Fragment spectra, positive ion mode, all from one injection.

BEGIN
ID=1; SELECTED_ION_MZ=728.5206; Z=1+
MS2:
79.0542|5 "C6H7+"
81.0702|20 "C6H9+"
83.0856|3
91.0541|4 "C7H7+"
93.0702|11 "C7H9+"
95.0855|26 "C7H11+"
105.0699|3
107.0853|4
109.1013|11 "C8H13+"
112.9999|3
119.0851|3
121.1008|5 "C9H13+"
123.1169|5 "C9H15+"
133.1015|3
135.1171|3
169.0266|4
263.2361|4 "C18H31O+"
334.8434|4
371.0244|3
473.7496|3
599.5031|100 "C39H67O4+"
613.6767|3
END
Likely CCCCCC=CCC=CCCCCCCCC(=O)OCC(COP(=O)(O)OC)OC(=O)CCCCCCCC=CCC=CCCCCC or a close isomer (C40H71O8P, [M+NH4]+). Class: Glycerophospholipids. (p = 0.73). Observed at 358 s.
Chance of each structure for C40H71O8P [M+NH4]+: CCCCCC=CCC=CCCCCCCCC(=O)OCC(COP(=O)(O)OC)OC(=O)CCCCCCCC=CCC=CCCCCC 0.73; CCC=CCC=CCC=CCCCCCCCCCC(=O)OC(COC(=O)CCCCCCCC=CCCCCCC)COP(=O)(O)OC 0.03; not listed 0.24

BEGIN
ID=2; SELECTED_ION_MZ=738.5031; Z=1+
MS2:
79.0545|18 "C6H7+"
81.0701|24 "C6H9+"
83.0860|3
91.0543|11 "C7H7+"
93.0699|26 "C7H9+"
95.0856|28 "C7H11+"
105.0700|6 "C8H9+"
107.0856|15 "C8H11+"
109.1010|11 "C8H13+"
112.9996|4
119.0857|7 "C9H11+"
121.1012|18 "C9H13+"
133.1013|4 "C10H13+"
135.1164|12 "C10H15+"
137.1326|4
147.1177|3
161.1331|3
163.1496|3
169.0253|5
243.2087|3
261.2216|13 "C18H29O+"
304.2643|4 "C20H34NO+"
306.2802|6 "C20H36NO+"
335.2585|5 "C21H35O3+"
595.4721|100
END
Ion formula probably C39H74NNaO8P+. This ion alone may not settle the call. (p = 0.84). Observed at 348 s.

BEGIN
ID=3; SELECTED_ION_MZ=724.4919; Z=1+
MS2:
79.0544|21 "C6H7+"
81.0701|21 "C6H9+"
83.0857|3
91.0543|12 "C7H7+"
93.0700|31 "C7H9+"
95.0856|19 "C7H11+"
105.0700|8 "C8H9+"
107.0856|18 "C8H11+"
109.1012|9 "C8H13+"
113.0001|4
117.0699|3
119.0856|8 "C9H11+"
121.1012|19 "C9H13+"
131.0855|7 "C10H11+"
133.1014|6 "C10H13+"
135.1168|13 "C10H15+"
145.1011|5 "C11H13+"
147.1172|5 "C11H15+"
149.1325|5 "C11H17+"
159.1171|4
161.1327|5 "C12H17+"
169.0262|6 "C4H10O5P+"
173.1324|4
243.2106|3
261.2211|7 "C18H29O+"
317.2471|5 "C21H33O2+"
335.2582|4 "C21H35O3+"
595.4724|100
END
Ion formula probably C40H71NO8P+. (p = 0.86). Observed at 354 s.

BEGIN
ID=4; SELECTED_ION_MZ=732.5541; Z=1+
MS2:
79.0546|5 "C6H7+"
81.0701|52 "C6H9+"
83.0858|13 "C6H11+"
85.1012|17 "C6H13+"
91.0544|4 "C7H7+"
93.0700|12 "C7H9+"
95.0856|51 "C7H11+"
97.1012|11 "C7H13+"
107.0855|8 "C8H11+"
109.1013|26 "C8H13+"
112.9999|5 "CH6O4P+"
119.0855|5 "C9H11+"
121.1015|9 "C9H13+"
123.1170|17 "C9H15+"
133.1013|5 "C10H13+"
135.1169|3
137.1325|5 "C10H17+"
163.1472|2
169.0258|21 "C4H10O5P+"
245.2281|3
255.1364|2
263.2369|5 "C18H31O+"
313.2732|5 "C19H37O3+"
402.7158|2
407.2586|3
452.7319|3
575.5041|90 "C37H67O4+"
603.5339|100 "C39H71O4+"
END
Ion C40H79NO8P+, likely [M+NH4]+ of C40H75O8P; structure open. Class: Glycerophospholipids. (p = 0.98). Observed at 352 s.
Chance of each structure for C40H75O8P [M+NH4]+: CCCCCC=CCC=CCCCCCCCC(=O)OC(COC(=O)CCCCCCCCCCCCCCC)COP(=O)(O)OCCC 0.30; CCCCCC=CCC=CCCCCCCCCCC(=O)OC(COC(=O)CCCCCCCCCCCCCCC)COP(=O)(O)OC 0.15; CCCCCCCCC=CCCCCCCCC(=O)OCC(COP(=O)(O)OC)OC(=O)CCCCCCCC=CCCCCCCCC 0.12; not listed 0.43

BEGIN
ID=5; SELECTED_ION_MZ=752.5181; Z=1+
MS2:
79.0545|15 "C6H7+"
81.0701|23 "C6H9+"
83.0859|6 "C6H11+"
91.0543|9 "C7H7+"
93.0700|25 "C7H9+"
95.0856|28 "C7H11+"
105.0699|8 "C8H9+"
107.0855|18 "C8H11+"
109.1013|13 "C8H13+"
112.9999|10
119.0857|8 "C9H11+"
121.1011|18 "C9H13+"
131.0856|8 "C10H11+"
133.1014|7 "C10H13+"
135.1171|15 "C10H15+"
145.1010|7 "C11H13+"
147.1167|6 "C11H15+"
149.1328|7 "C11H17+"
161.1323|6 "C12H17+"
169.0261|11
173.1323|6 "C13H17+"
303.2319|8 "C20H31O2+"
304.2349|7
335.2591|8 "C21H35O3+"
359.2549|5 "C21H36NaO3+"
360.2610|7
595.4717|100
640.5026|10 "C35H72NNaO5P+"
END
Ion formula probably C40H76NNaO8P+. This ion alone may not settle the call. (p = 0.59). Observed at 347 s.

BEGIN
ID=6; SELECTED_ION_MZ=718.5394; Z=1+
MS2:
81.0701|24 "C6H9+"
83.0857|9 "C6H11+"
84.9888|5
85.1015|7 "C6H13+"
89.1197|6
95.0858|27 "C7H11+"
109.1016|11 "C8H13+"
123.1165|8 "C9H15+"
169.0269|8 "C4H10O5P+"
267.8850|6
313.2701|7
314.1524|6 "C15H25NO4P+"
575.5049|100 "C37H67O4+"
END
Tentatively 1-palmitoyl-2-linoleoyl-glycero-3-phosphoethanol, CCCCCC=CCC=CCCCCCCCC(=O)OC(COC(=O)CCCCCCCCCCCCCCC)COP(=O)(O)OCC or a related isomer (C39H73O8P, [M+NH4]+). Class: Glycerophospholipids. (p = 0.65). Observed at 356 s.
Chance of each structure for C39H73O8P [M+NH4]+: 1-palmitoyl-2-linoleoyl-glycero-3-phosphoethanol, CCCCCC=CCC=CCCCCCCCC(=O)OC(COC(=O)CCCCCCCCCCCCCCC)COP(=O)(O)OCC 0.65; CCCCCC=CCC=CCCCCCCCC(=O)OCC(COP(=O)(O)OCC)OC(=O)CCCCCCCCCCCCCCC 0.10; CCCCCCCC=CCCCCCCCC(=O)OCC(COP(=O)(O)OCC)OC(=O)CCCCCCCC=CCCCCCCC 0.03; not listed 0.22

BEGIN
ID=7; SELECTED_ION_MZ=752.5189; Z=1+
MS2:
79.0544|18 "C6H7+"
81.0702|21 "C6H9+"
83.0856|3
91.0543|7 "C7H7+"
93.0700|21 "C7H9+"
95.0856|22 "C7H11+"
105.0698|3
107.0856|15 "C8H11+"
109.1012|12 "C8H13+"
113.0000|7 "CH6O4P+"
117.0698|3
119.0855|10 "C9H11+"
121.1012|17 "C9H13+"
123.1170|3
131.0857|7 "C10H11+"
133.1009|4
135.1169|11 "C10H15+"
147.1168|3
149.1324|3
169.0260|9 "C4H10O5P+"
175.1483|3
261.2218|3
304.2348|3
335.2578|9 "C21H35O3+"
359.2598|3
360.2616|4
595.4724|100
640.5012|3
END
Tentatively CCC=CCC=CCC=CCC=CCCCCC(=O)OC(COC(=O)CCCCCCCC=CCC=CCCCCCC)COP(=O)(O)OCC or a related isomer (C42H71O8P, [M+NH4]+). (p = 0.52). Observed at 358 s.

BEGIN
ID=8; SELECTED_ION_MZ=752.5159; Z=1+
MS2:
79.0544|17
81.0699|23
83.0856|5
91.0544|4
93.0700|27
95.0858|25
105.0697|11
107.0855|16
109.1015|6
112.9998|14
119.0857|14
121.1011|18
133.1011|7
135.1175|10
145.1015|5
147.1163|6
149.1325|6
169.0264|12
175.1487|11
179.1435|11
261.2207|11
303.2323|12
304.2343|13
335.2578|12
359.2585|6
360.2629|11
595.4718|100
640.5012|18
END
By mass alone: 149.1325 C11H17+, 145.1015 C11H13+, 135.1175 C10H15+, 133.1011 C10H13+, 121.1011 C9H13+, 119.0857 C9H11+, 109.1015 C8H13+, 107.0855 C8H11+, 105.0697 C8H9+, 95.0858 C7H11+, 93.0700 C7H9+, 81.0699 C6H9+, 79.0544 C6H7+. No confident formula. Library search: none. Observed at 346 s.

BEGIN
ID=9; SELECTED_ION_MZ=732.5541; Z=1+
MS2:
79.0545|8 "C6H7+"
81.0701|42 "C6H9+"
83.0857|12 "C6H11+"
85.1013|14 "C6H13+"
91.0542|3
93.0700|9 "C7H9+"
95.0856|42 "C7H11+"
97.1014|10 "C7H13+"
105.0696|2
107.0855|6 "C8H11+"
109.1014|26 "C8H13+"
111.1168|3
112.9998|10 "CH6O4P+"
119.0856|3
121.1010|3
123.1171|12 "C9H15+"
133.1007|5 "C10H13+"
135.1170|6 "C10H15+"
137.1326|8 "C10H17+"
149.1328|3
161.1324|2
163.1482|3
169.0262|21 "C4H10O5P+"
263.2377|8 "C18H31O+"
313.2728|7 "C19H37O3+"
337.2726|5 "C21H37O3+"
575.5035|86 "C37H67O4+"
603.5351|100 "C39H71O4+"
END
Ion C40H79NO8P+, likely [M+NH4]+ of C40H75O8P; structure open. (p = 0.98). Observed at 358 s.
Chance of each structure for C40H75O8P [M+NH4]+: CCCCCC=CCC=CCCCCCCCC(=O)OC(COC(=O)CCCCCCCCCCCCCCC)COP(=O)(O)OCCC 0.30; CCCCCC=CCC=CCCCCCCCCCC(=O)OC(COC(=O)CCCCCCCCCCCCCCC)COP(=O)(O)OC 0.15; CCCCCCCCC=CCCCCCCCC(=O)OCC(COP(=O)(O)OC)OC(=O)CCCCCCCC=CCCCCCCCC 0.12; not listed 0.43

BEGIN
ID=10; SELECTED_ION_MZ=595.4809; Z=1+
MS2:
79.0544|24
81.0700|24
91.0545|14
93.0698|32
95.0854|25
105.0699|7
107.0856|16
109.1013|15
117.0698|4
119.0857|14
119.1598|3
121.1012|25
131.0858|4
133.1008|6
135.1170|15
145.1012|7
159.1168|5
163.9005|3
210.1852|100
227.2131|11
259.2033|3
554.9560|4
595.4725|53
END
By mass alone: 159.1168 C12H15+, 145.1012 C11H13+, 135.1170 C10H15+, 133.1008 C10H13+, 121.1012 C9H13+, 119.0857 C9H11+, 109.1013 C8H13+, 107.0856 C8H11+, 105.0699 C8H9+, 95.0854 C7H11+, 93.0698 C7H9+, 91.0545 C7H7+, 81.0700 C6H9+, 79.0544 C6H7+. Tentative formulas, best first: C33H63N4O5+ (score 0.13, explains 91%). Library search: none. Observed at 351 s.

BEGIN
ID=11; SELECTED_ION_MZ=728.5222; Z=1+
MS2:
79.0543|5 "C6H7+"
79.1134|4
81.0702|27 "C6H9+"
83.0858|5 "C6H11+"
91.0547|3
93.0697|13 "C7H9+"
95.0857|22 "C7H11+"
105.0698|3
107.0857|6 "C8H11+"
109.1012|12 "C8H13+"
121.1013|11 "C9H13+"
133.1012|3
147.1173|4
161.1330|4 "C12H17+"
169.0256|3
222.9053|3
432.7650|3
599.5034|100 "C39H67O4+"
END
Likely CCCCCC=CCC=CCCCCCCCC(=O)OCC(COP(=O)(O)OC)OC(=O)CCCCCCCC=CCC=CCCCCC or a close isomer (C40H71O8P, [M+NH4]+). (p = 0.73). Observed at 353 s.
Chance of each structure for C40H71O8P [M+NH4]+: CCCCCC=CCC=CCCCCCCCC(=O)OCC(COP(=O)(O)OC)OC(=O)CCCCCCCC=CCC=CCCCCC 0.73; CCC=CCC=CCC=CCCCCCCCCCC(=O)OC(COC(=O)CCCCCCCC=CCCCCCC)COP(=O)(O)OC 0.03; not listed 0.24

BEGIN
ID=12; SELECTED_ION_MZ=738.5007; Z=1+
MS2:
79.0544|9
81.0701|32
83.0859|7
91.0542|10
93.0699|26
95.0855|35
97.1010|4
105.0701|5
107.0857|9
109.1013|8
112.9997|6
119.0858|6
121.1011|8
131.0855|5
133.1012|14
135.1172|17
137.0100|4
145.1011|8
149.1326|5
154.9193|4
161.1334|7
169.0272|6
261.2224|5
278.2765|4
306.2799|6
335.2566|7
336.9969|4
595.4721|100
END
By mass alone: 149.1326 C11H17+, 145.1011 C11H13+, 135.1172 C10H15+, 133.1012 C10H13+, 121.1011 C9H13+, 119.0858 C9H11+, 109.1013 C8H13+, 107.0857 C8H11+, 105.0701 C8H9+, 95.0855 C7H11+, 93.0699 C7H9+, 91.0542 C7H7+, 83.0859 C6H11+, 81.0701 C6H9+, 79.0544 C6H7+. No confident formula. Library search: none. Observed at 352 s.

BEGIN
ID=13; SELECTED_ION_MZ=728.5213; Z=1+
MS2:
79.0544|6 "C6H7+"
81.0700|32 "C6H9+"
83.0856|4
93.0700|14 "C7H9+"
95.0855|32 "C7H11+"
97.1012|3
105.0697|5 "C8H9+"
107.0855|4
109.1012|15 "C8H13+"
115.8931|3
119.0858|5 "C9H11+"
121.1016|4 "C9H13+"
123.1169|7 "C9H15+"
135.1166|3
135.9078|3
161.1332|3
165.1104|3
239.8643|3
245.2275|3
263.2381|5 "C18H31O+"
599.4128|5
599.5038|100 "C39H67O4+"
625.5107|3
689.7322|3
726.7443|3
END
Likely CCCCCC=CCC=CCCCCCCCC(=O)OCC(COP(=O)(O)OC)OC(=O)CCCCCCCC=CCC=CCCCCC or a close isomer (C40H71O8P, [M+NH4]+). (p = 0.72). Observed at 347 s.
Chance of each structure for C40H71O8P [M+NH4]+: CCCCCC=CCC=CCCCCCCCC(=O)OCC(COP(=O)(O)OC)OC(=O)CCCCCCCC=CCC=CCCCCC 0.72; CCC=CCC=CCC=CCCCCCCCCCC(=O)OC(COC(=O)CCCCCCCC=CCCCCCC)COP(=O)(O)OC 0.03; not listed 0.25

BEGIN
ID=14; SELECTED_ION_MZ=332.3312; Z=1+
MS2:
91.0543|46 "C7H7+"
240.2685|26 "C16H34N+ (loss of C7H8)"
332.3310|100 "precursor"
END
Tentatively Benzyl-dimethyl-tetradecylammonium, CCCCCCCCCCCCCC[N+](C)(C)Cc1ccccc1 or a related isomer (C23H42N, [M]+). (p = 0.63). Observed at 354 s.
Chance of each structure: Benzyl-dimethyl-tetradecylammonium, CCCCCCCCCCCCCC[N+](C)(C)Cc1ccccc1 as [M]+ 0.63; N-benzylhexadecan-1-amine, CCCCCCCCCCCCCCCCNCc1ccccc1 as [M+H]+ 0.04; Piptamine(antibiotic), CCCCCCCCCCCCCCCN(C)Cc1ccccc1 as [M+H]+ 0.04; not listed 0.29

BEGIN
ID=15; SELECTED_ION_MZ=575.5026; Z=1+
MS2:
79.0544|18 "C6H7+"
81.0701|69 "C6H9+"
83.0857|22 "C6H11+"
85.1013|19 "C6H13+"
91.0543|6 "C7H7+"
93.0699|19 "C7H9+"
95.0856|72 "C7H11+"
97.1015|5 "C7H13+"
105.0699|8 "C8H9+"
107.0855|7 "C8H11+"
109.1012|42 "C8H13+"
121.1016|7 "C9H13+"
123.1168|15 "C9H15+"
133.1012|5 "C10H13+"
135.1168|5 "C10H15+"
137.1332|4 "C10H17+"
239.2373|8 "C16H31O+"
260.9329|5
432.0372|4
509.4180|4
533.8289|4
575.5034|100 "precursor"
END
Ion formula probably C37H67O4+. This spectrum alone may not be enough to confirm it. (p = 0.66). Observed at 355 s.

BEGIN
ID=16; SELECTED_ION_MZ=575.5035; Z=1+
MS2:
79.0544|16 "C6H7+"
81.0700|56 "C6H9+"
83.0856|18 "C6H11+"
85.1012|9 "C6H13+"
86.0578|3
90.8708|3
93.0699|6 "C7H9+"
95.0856|70 "C7H11+"
97.1014|5 "C7H13+"
107.0853|4 "C8H11+"
109.1012|30 "C8H13+"
121.1012|6 "C9H13+"
123.1166|22 "C9H15+"
147.1172|5 "C11H15+"
153.1270|4 "C10H17O+"
207.1037|4
245.7896|4
263.2379|4 "C18H31O+"
314.9068|5
380.4051|5
575.5040|100 "precursor"
END
Ion formula probably C37H67O4+. This spectrum alone may not be enough to confirm it. (p = 0.73). Observed at 350 s.

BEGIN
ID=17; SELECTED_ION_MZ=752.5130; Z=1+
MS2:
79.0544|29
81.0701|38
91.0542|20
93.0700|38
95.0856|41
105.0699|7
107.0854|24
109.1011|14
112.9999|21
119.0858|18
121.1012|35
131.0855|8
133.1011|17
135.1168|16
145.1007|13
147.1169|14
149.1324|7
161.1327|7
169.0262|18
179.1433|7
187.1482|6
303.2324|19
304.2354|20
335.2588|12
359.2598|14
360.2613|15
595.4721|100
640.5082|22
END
By mass alone: 161.1327 C12H17+, 149.1324 C11H17+, 147.1169 C11H15+, 145.1007 C11H13+, 135.1168 C10H15+, 133.1011 C10H13+, 131.0855 C10H11+, 121.1012 C9H13+, 119.0858 C9H11+, 109.1011 C8H13+, 107.0854 C8H11+, 105.0699 C8H9+, 95.0856 C7H11+, 93.0700 C7H9+, 91.0542 C7H7+, 81.0701 C6H9+, 79.0544 C6H7+. No confident formula. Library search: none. Observed at 344 s.

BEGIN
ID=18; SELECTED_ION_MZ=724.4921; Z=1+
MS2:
79.0545|16 "C6H7+"
81.0701|17 "C6H9+"
83.0857|2
91.0543|8 "C7H7+"
93.0700|24 "C7H9+"
95.0856|17 "C7H11+"
105.0700|7 "C8H9+"
107.0855|13 "C8H11+"
109.1012|7 "C8H13+"
112.9998|5 "CH6O4P+"
117.0703|3
119.0857|7 "C9H11+"
121.1012|17 "C9H13+"
123.1166|3
131.0856|6 "C10H11+"
133.1013|7 "C10H13+"
135.1169|9 "C10H15+"
145.1012|5 "C11H13+"
147.1170|5 "C11H15+"
149.1325|5 "C11H17+"
159.1171|4 "C12H15+"
161.1321|3
169.0264|5 "C4H10O5P+"
173.1321|4 "C13H17+"
261.2222|7 "C18H29O+"
317.2480|5 "C21H33O2+"
335.2576|5 "C21H35O3+"
595.4724|100
END
Ion formula probably C40H71NO8P+. (p = 0.86). Observed at 349 s.

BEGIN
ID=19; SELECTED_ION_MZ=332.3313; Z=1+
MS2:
91.0543|41 "C7H7+"
240.2687|26 "C16H34N+ (loss of C7H8)"
332.3312|100 "precursor"
END
Tentatively Benzyl-dimethyl-tetradecylammonium, CCCCCCCCCCCCCC[N+](C)(C)Cc1ccccc1 or a related isomer (C23H42N, [M]+). Class: Benzene and substituted derivatives. (p = 0.63). Observed at 349 s.
Chance of each structure: Benzyl-dimethyl-tetradecylammonium, CCCCCCCCCCCCCC[N+](C)(C)Cc1ccccc1 as [M]+ 0.63; Piptamine(antibiotic), CCCCCCCCCCCCCCCN(C)Cc1ccccc1 as [M+H]+ 0.04; N-benzyl-14-methylpentadecan-1-amine, CC(C)CCCCCCCCCCCCCNCc1ccccc1 as [M+H]+ 0.03; not listed 0.30

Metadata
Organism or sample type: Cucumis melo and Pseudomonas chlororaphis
Instrument: Q Exactive
Preparation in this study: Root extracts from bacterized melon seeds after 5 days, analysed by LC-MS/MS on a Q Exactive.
Study design: Melon (Cucumis melo) seeds were inoculated with Bacillus and Pseudomonas strains and the roots sampled after 5 days to study promotion of seed germination. Wild-type, biosynthetic and biofilm mutant strains and a triple mutant were compared with uninoculated controls along root positions.
Strain: 3610
Setting: root position: extremo
Material: seed root
Time: 5 days
Dataset: Bacterized roots 3
Keywords: bacterial interactions
